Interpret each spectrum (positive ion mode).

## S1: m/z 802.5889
{"peak_mz": [283.263, 89.060, 133.086, 284.267, 381.233, 108.072, 454.314, 73.029, 373.805, 177.112], "abundance": [100, 32, 17, 9, 5, 5, 4, 4, 4, 4], "annotation": ["C18H35O2+", "C4H9O2+", "C6H13O3+", "", "", "", "", "C3H5O2+", "", "C8H17O4+"]}
Likely CCCCCCCCCCCCCCCC(=O)OCCOCCOCCOCCOCCOCCOCCOCCOCCOCCOCCOCCO or a close isomer (C40H80O14, [M+NH4]+). Likely class: Fatty Acyls. Observed at 484 s.
Candidates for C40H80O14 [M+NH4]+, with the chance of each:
- CCCCCCCCCCCCCCCC(=O)OCCOCCOCCOCCOCCOCCOCCOCCOCCOCCOCCOCCO (0.72)
- something else (0.28)

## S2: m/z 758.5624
{"peak_mz": [283.263, 89.060, 133.086, 284.266], "abundance": [100, 24, 15, 6], "annotation": ["C18H35O2+", "C4H9O2+", "C6H13O3+", ""]}
Likely CCCCCCCCCCCCCCCC(=O)OCCOCCOCCOCCOCCOCCOCCOCCOCCOCCOCCO or a close isomer (C38H76O13, [M+NH4]+). Likely class: Fatty Acyls. Observed at 485 s.
Candidates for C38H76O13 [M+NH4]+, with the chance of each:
- CCCCCCCCCCCCCCCC(=O)OCCOCCOCCOCCOCCOCCOCCOCCOCCOCCOCCO (0.71)
- something else (0.29)

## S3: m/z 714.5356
{"peak_mz": [283.263, 89.060, 133.086, 284.266], "abundance": [100, 20, 13, 11], "annotation": ["C18H35O2+", "C4H9O2+", "C6H13O3+", ""]}
Likely CCCCCCCCCCCCCCCC(=O)OCCOCCOCCOCCOCCOCCOCCOCCOCCOCCO or a close isomer (C36H72O12, [M+NH4]+). Observed at 487 s.
Candidates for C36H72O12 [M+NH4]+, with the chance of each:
- CCCCCCCCCCCCCCCC(=O)OCCOCCOCCOCCOCCOCCOCCOCCOCCOCCO (0.73)
- something else (0.27)

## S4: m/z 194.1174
{"peak_mz": [194.118, 135.044, 58.066, 188.925, 109.959], "abundance": [100, 62, 20, 5, 4], "annotation": ["precursor", "C8H7O2+ loss of C3H9N", "C3H8N+ loss of C8H8O2", "", ""]}
[M]+ of C11H16NO2; best candidate, uncertain: (4-carboxyphenyl)methyl-trimethylazanium, C[N+](C)(C)Cc1ccc(C(=O)O)cc1. Observed at 487 s.
Candidates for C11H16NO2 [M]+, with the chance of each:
- (4-carboxyphenyl)methyl-trimethylazanium, C[N+](C)(C)Cc1ccc(C(=O)O)cc1 (0.57)
- (3-carboxyphenyl)methyl-trimethylazanium, C[N+](C)(C)Cc1cccc(C(=O)O)c1 (0.06)
- something else (0.37)

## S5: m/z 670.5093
{"peak_mz": [283.263, 89.060, 133.086, 284.267], "abundance": [100, 18, 12, 10], "annotation": ["C18H35O2+", "C4H9O2+", "C6H13O3+", ""]}
Likely CCCCCCCCCCCCCCCC(=O)OCCOCCOCCOCCOCCOCCOCCOCCOCCO or a close isomer (C34H68O11, [M+NH4]+). Observed at 488 s.
Candidates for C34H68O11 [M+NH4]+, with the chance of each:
- CCCCCCCCCCCCCCCC(=O)OCCOCCOCCOCCOCCOCCOCCOCCOCCO (0.70)
- something else (0.30)

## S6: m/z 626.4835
{"peak_mz": [283.263, 89.060, 133.086], "abundance": [100, 12, 11], "annotation": ["C18H35O2+", "C4H9O2+", "C6H13O3+"]}
Likely CCCCCCCCCCCCCCCC(=O)OCCOCCOCCOCCOCCOCCOCCOCCO or a close isomer (C32H64O10, [M+NH4]+). Likely class: Fatty Acyls. Observed at 490 s.
Candidates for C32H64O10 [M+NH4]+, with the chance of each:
- CCCCCCCCCCCCCCCC(=O)OCCOCCOCCOCCOCCOCCOCCOCCO (0.78)
- something else (0.22)

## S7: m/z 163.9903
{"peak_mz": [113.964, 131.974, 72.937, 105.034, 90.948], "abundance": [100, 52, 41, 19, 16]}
Reads as inorganic or metal-containing ion. Observed at 491 s.

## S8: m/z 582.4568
{"peak_mz": [283.263, 284.266, 89.060, 133.086], "abundance": [100, 11, 11, 5], "annotation": ["C18H35O2+", "", "C4H9O2+", "C6H13O3+"]}
Likely CCCCCCCCCCCCCCCC(=O)OCCOCCOCCOCCOCCOCCOCCO or a close isomer (C30H60O9, [M+NH4]+). Observed at 493 s.
Candidates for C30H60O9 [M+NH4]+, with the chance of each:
- CCCCCCCCCCCCCCCC(=O)OCCOCCOCCOCCOCCOCCOCCO (0.74)
- something else (0.26)

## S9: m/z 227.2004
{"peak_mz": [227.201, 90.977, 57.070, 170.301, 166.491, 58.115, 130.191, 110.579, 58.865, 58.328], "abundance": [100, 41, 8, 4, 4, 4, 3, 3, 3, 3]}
Best ion formula, uncertain: C14H27O2+. This scan alone may not settle the call. Observed at 496 s.

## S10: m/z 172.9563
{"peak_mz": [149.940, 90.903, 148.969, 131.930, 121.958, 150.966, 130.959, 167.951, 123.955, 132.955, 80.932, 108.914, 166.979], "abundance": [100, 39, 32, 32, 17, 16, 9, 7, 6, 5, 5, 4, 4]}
Reads as inorganic or metal-containing ion. Observed at 511 s.

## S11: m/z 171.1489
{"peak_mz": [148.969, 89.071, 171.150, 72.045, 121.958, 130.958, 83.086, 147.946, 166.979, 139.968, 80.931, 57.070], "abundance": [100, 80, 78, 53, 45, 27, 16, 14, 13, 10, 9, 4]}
Ion C9H19N2O+, likely [M+H]+ of C9H18N2O; structure open. Observed at 516 s.

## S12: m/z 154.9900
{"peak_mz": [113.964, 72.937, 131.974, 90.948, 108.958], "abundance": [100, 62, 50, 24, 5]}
Reads as inorganic or metal-containing ion. Observed at 516 s.

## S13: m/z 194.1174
{"peak_mz": [194.118, 135.044, 58.066, 188.924, 111.968, 107.049], "abundance": [100, 60, 17, 5, 4, 2], "annotation": ["precursor", "C8H7O2+ loss of C3H9N", "C3H8N+ loss of C8H8O2", "", "", "C7H7O+ loss of C4H9NO"]}
[M]+ of C11H16NO2; best candidate, uncertain: (4-carboxyphenyl)methyl-trimethylazanium, C[N+](C)(C)Cc1ccc(C(=O)O)cc1. Observed at 518 s.
Candidates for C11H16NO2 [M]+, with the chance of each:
- (4-carboxyphenyl)methyl-trimethylazanium, C[N+](C)(C)Cc1ccc(C(=O)O)cc1 (0.57)
- (3-carboxyphenyl)methyl-trimethylazanium, C[N+](C)(C)Cc1cccc(C(=O)O)c1 (0.06)
- something else (0.37)

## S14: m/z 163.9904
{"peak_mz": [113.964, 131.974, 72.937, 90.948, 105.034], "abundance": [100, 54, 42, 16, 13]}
Reads as inorganic or metal-containing ion. Observed at 522 s.

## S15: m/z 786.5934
{"peak_mz": [311.294, 89.060, 133.086, 312.299, 87.044], "abundance": [100, 32, 22, 9, 5], "annotation": ["C20H39O2+", "C4H9O2+", "C6H13O3+", "", "C4H7O2+"]}
[M+NH4]+ of C40H80O13; a weak lead is CCCCCCCCCCCCCCCCCC(=O)OCCOCCOCCOCCOCCOCCOCCOCCOCCOCCOCCO or something close to it. Likely class: Fatty Acyls. Observed at 524 s.
Candidates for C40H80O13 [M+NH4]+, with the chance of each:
- CCCCCCCCCCCCCCCCCC(=O)OCCOCCOCCOCCOCCOCCOCCOCCOCCOCCOCCO (0.68)
- something else (0.32)

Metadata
Instrument: Q Exactive
Run type: blank
Method: C18 RP-UHPLC Q Exactive positive
Data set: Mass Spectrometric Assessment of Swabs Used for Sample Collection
Keywords: Swab, metabolomics, GNPS, feces
